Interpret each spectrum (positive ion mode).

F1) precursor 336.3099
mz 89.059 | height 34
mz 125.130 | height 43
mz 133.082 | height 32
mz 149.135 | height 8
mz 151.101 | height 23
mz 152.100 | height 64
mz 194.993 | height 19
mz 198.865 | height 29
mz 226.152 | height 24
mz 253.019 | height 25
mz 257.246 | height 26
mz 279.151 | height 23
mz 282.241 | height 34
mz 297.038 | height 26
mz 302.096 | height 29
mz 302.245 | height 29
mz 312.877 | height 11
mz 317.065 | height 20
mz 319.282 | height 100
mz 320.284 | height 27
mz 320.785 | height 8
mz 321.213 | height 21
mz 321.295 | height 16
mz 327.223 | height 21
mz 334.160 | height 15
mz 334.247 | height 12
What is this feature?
Best ion formula, uncertain: C18H42NO4+. A better scan would help confirm this. Some main peaks are unassigned, so the spectrum may be mixed. RT = 7.0 min

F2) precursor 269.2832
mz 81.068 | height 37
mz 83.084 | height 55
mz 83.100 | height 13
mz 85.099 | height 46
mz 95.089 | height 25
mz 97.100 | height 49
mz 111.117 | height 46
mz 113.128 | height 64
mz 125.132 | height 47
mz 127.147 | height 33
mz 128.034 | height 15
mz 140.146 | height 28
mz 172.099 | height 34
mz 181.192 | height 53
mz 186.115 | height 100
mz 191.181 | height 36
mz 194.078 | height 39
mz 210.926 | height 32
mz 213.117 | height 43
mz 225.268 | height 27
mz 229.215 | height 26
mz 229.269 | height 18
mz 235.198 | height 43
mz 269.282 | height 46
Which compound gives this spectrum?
Best ion formula, uncertain: C18H37O+. Some main peaks are unassigned, so the spectrum may be mixed. RT = 7.0 min

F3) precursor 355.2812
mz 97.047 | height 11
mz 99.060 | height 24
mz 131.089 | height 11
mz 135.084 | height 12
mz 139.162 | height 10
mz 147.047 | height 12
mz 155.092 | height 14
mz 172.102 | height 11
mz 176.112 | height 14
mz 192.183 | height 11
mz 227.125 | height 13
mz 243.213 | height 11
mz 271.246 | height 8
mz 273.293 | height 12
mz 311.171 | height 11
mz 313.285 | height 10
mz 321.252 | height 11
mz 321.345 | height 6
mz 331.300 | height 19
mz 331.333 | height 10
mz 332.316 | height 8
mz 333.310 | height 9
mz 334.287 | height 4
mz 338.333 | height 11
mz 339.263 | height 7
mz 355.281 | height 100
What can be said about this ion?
Best ion formula, uncertain: C21H39O4+. A better scan would help confirm this. Some main peaks are unassigned, so the spectrum may be mixed. RT = 7.2 min

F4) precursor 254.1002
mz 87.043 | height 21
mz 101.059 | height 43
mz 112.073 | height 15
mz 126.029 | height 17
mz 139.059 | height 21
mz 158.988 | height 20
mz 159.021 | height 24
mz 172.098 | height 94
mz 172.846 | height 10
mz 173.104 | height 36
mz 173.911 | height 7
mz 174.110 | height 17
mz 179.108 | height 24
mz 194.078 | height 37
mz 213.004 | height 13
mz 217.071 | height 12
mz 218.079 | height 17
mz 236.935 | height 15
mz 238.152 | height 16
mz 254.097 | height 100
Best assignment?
C10H17NNaO5+; most likely C10H17NO5 as [M+Na]+. No structure assigned. A better scan would help confirm this. RT = 7.2 min.
Possible structures for C10H17NO5 [M+Na]+ (probability): 2-[acetyl(2-acetyloxyethyl)amino]ethyl acetate, CC(=O)OCCN(CCOC(C)=O)C(C)=O: 34%; (2-acetamido-3-acetyloxybutyl) acetate, CC(=O)NC(COC(C)=O)C(C)OC(C)=O: 3%; none of these: 63%
Annotated peaks: m/z 87.043 C4H7O2+; m/z 101.059 C5H9O2+; m/z 112.073 C4H11NNaO+; m/z 139.059 C4H11O5+; m/z 172.098 C8H14NO3+ loss of C2H3NaO2; m/z 194.078 C8H13NNaO3+ loss of C2H4O2; m/z 254.097 precursor

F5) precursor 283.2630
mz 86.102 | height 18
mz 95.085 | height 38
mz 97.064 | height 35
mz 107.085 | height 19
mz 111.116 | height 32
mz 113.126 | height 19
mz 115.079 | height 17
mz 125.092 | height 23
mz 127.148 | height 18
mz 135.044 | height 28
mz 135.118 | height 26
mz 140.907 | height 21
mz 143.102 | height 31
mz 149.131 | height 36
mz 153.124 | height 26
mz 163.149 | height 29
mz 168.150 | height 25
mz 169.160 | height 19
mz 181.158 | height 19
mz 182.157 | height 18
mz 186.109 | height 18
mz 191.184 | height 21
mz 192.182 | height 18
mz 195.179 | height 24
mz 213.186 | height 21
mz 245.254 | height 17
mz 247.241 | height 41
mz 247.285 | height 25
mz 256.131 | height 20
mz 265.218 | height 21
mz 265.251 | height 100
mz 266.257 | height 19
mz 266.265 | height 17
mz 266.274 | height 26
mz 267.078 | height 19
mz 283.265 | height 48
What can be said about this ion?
Composition C18H35O2+; not identified further. RT = 6.7 min

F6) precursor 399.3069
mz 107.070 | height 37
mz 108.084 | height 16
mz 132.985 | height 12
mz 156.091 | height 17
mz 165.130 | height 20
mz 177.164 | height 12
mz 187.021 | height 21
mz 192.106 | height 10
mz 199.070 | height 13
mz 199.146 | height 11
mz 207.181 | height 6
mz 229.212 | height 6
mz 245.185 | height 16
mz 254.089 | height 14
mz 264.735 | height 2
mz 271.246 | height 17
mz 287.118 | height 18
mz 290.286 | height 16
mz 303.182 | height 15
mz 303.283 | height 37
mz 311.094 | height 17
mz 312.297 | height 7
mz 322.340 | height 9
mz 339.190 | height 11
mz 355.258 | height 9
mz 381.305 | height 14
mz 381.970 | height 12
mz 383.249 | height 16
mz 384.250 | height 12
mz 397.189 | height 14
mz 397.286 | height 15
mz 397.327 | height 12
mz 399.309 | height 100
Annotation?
Best ion formula, uncertain: C21H44NaO5+. Another ion of the same compound would help confirm this. Some main peaks are unassigned, so the spectrum may be mixed. RT = 7.2 min

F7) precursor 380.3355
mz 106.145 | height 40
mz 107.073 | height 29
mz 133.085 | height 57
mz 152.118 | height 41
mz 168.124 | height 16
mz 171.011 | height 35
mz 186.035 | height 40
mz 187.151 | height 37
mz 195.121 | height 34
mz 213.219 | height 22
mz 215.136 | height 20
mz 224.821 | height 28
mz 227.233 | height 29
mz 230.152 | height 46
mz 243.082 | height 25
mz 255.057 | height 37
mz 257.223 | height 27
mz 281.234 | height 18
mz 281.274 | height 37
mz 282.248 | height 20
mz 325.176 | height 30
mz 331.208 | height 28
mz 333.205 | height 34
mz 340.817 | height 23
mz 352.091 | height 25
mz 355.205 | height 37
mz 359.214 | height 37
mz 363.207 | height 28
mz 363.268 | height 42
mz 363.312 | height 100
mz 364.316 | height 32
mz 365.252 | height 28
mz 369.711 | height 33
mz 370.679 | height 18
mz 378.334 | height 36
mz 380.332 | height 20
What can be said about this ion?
Best ion formula, uncertain: C20H46NO5+. A better scan would help confirm this. Some main peaks are unassigned, so the spectrum may be mixed. RT = 7.0 min

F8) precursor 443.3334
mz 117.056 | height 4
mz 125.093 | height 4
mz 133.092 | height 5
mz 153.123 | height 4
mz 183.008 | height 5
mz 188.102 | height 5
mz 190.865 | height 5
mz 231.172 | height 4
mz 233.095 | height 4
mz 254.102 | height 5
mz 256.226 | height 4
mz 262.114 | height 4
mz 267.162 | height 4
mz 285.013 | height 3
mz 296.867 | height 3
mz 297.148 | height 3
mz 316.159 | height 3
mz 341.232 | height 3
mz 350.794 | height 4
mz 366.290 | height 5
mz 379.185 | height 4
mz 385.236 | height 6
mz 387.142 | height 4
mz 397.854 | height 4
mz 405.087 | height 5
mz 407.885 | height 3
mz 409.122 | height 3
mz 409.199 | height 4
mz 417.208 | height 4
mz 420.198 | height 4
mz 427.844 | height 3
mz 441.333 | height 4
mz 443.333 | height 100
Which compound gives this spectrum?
Composition C23H48NaO6+; not identified further. Another ion of the same compound would help confirm this. RT = 7.1 min

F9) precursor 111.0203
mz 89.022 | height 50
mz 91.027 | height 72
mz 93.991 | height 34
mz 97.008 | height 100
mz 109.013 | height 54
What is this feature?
Best ion formula, uncertain: C2H8O3P+. A better scan would help confirm this. Some main peaks are unassigned, so the spectrum may be mixed. RT = 7.2 min

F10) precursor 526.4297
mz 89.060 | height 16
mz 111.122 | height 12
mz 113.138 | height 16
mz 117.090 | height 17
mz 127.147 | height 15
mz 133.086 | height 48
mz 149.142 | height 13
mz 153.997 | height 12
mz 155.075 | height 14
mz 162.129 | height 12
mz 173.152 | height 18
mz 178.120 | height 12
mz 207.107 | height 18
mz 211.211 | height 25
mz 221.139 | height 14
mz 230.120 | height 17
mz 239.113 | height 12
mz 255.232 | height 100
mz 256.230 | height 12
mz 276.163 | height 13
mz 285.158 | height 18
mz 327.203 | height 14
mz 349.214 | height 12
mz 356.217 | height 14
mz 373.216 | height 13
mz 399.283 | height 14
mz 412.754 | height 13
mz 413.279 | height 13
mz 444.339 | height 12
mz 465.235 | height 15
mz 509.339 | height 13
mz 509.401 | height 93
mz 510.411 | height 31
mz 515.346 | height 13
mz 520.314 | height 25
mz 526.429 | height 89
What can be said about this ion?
Best ion formula, uncertain: C27H60NO8+. A better scan would help confirm this. RT = 7.0 min

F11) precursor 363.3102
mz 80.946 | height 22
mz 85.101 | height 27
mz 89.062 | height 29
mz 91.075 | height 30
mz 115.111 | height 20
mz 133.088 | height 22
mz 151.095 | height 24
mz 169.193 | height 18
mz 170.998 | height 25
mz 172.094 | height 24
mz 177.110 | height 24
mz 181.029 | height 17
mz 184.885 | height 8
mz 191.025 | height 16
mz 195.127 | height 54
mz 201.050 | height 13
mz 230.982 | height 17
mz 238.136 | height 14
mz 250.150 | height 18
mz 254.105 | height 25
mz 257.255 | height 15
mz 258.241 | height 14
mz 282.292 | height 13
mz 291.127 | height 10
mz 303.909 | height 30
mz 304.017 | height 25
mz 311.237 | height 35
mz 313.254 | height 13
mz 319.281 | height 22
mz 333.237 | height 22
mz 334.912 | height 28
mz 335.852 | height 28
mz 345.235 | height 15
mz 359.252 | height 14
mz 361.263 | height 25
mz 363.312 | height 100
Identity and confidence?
Composition C20H43O5+; not identified further. A better scan would help confirm this. Some main peaks are unassigned, so the spectrum may be mixed. RT = 7.0 min

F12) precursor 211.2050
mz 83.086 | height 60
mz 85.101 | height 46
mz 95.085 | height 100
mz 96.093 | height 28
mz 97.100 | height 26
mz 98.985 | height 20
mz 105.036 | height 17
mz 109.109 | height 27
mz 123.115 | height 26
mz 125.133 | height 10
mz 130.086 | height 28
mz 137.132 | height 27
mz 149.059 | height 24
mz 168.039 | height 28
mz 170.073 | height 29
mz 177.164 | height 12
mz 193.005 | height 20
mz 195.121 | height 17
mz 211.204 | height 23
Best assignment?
Best ion formula, uncertain: C14H27O+. RT = 7.2 min.
Annotated peaks: m/z 83.086 C6H11+; m/z 85.101 C6H13+; m/z 95.085 C7H11+; m/z 97.100 C7H13+; m/z 123.115 C9H15+ loss of C5H12O; m/z 125.133 C9H17+ loss of C5H10O; m/z 137.132 C10H17+ loss of C4H10O; m/z 177.164 C13H21+ loss of CH6O; m/z 211.204 precursor

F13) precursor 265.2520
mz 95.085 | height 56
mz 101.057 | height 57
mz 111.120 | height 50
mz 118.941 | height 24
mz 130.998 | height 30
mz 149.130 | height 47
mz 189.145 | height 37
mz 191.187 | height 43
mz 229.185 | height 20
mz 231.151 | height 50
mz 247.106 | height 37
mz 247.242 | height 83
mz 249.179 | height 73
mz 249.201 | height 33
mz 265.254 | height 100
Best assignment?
Composition C18H33O+; not identified further. A better scan would help confirm this. Some main peaks are unassigned, so the spectrum may be mixed. RT = 6.7 min

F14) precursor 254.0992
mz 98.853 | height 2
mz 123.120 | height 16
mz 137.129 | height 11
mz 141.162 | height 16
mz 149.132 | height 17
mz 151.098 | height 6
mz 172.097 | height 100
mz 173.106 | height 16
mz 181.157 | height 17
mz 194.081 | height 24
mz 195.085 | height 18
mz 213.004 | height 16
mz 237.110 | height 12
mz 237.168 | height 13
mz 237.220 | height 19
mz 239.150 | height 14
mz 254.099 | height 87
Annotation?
C10H17NNaO5+; most likely C10H17NO5 as [M+Na]+. No structure assigned. A better scan would help confirm this. RT = 7.2 min.
Possible structures for C10H17NO5 [M+Na]+ (probability): 2-[acetyl(2-acetyloxyethyl)amino]ethyl acetate, CC(=O)OCCN(CCOC(C)=O)C(C)=O: 33%; none of these: 67%
Annotated peaks: m/z 151.098 C6H15O4+; m/z 172.097 C8H14NO3+ loss of C2H3NaO2; m/z 194.081 C10H12NO3+ loss of H5NaO2; m/z 254.099 precursor

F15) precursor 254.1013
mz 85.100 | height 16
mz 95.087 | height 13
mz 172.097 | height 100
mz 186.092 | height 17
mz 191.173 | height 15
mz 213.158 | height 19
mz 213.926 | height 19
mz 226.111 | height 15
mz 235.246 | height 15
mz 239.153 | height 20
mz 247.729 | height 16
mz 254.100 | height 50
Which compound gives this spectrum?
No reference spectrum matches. Tentative formulas, best first: C12H16NO5+ (score 0.14, explains 35%). Low-mass fragments fit 95.087 C7H11+. RT = 6.7 min

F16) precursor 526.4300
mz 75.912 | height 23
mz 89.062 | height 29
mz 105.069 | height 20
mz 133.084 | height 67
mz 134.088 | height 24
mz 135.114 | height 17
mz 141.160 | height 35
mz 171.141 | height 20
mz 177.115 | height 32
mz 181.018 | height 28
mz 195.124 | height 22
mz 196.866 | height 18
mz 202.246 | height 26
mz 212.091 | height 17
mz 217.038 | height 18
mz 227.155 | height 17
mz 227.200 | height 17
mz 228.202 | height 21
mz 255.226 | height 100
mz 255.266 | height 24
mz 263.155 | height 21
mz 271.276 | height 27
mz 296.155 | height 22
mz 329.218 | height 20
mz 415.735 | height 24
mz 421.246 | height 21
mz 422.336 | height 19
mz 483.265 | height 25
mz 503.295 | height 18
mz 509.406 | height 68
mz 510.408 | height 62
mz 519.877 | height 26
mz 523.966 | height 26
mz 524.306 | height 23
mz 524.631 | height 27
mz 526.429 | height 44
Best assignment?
Best ion formula, uncertain: C27H60NO8+. A better scan would help confirm this. Some main peaks are unassigned, so the spectrum may be mixed. RT = 7.1 min

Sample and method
Species: Homo sapiens
Mass spectrometer: maXis
Treatment: personal products before study
Clinical group: healthy
Time: week 0
Method: C18 positive ESI, maXis Q-TOF
Material: skin swab, Arm
Data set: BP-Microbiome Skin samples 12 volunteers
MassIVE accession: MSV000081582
